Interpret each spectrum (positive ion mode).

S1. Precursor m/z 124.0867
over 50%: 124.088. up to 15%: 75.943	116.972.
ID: Tentative composition C6H10N3+. This scan alone may not settle the call. It comes off at 584 s.

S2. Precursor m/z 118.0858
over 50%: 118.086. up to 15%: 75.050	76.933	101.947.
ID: Tentative composition C5H12NO2+. It comes off at 712 s.

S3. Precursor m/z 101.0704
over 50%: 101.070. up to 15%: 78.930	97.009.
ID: Tentative composition C4H9N2O+. It comes off at 717 s.

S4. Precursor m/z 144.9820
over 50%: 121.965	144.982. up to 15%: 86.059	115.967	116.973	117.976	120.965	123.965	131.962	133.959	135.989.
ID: Likely inorganic or metal-containing ion. (p = 0.80). It comes off at 757 s.

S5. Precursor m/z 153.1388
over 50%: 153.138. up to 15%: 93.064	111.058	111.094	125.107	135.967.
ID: Composition C9H17N2+; not identified further. It comes off at 790 s.

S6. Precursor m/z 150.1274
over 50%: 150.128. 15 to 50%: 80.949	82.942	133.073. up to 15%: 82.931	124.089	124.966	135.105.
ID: Tentative composition C10H16N+. This scan alone may not settle the call. It comes off at 791 s.

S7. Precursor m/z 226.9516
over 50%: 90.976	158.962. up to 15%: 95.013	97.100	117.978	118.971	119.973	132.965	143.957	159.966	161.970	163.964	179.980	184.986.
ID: Likely inorganic or metal-containing ion. (p = 0.80). It comes off at 850 s.

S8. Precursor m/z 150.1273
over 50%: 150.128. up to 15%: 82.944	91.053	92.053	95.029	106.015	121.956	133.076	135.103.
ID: Tentative composition C10H16N+. It comes off at 879 s.

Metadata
Organism: Mus musculus
MS platform: Bruker impact HD (Q-TOF)
Preparation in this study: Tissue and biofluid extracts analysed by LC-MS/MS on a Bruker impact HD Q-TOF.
Run details: treatment: poly(I:C) (maternal immune stimulation); time: embryonic day 17.5
Project: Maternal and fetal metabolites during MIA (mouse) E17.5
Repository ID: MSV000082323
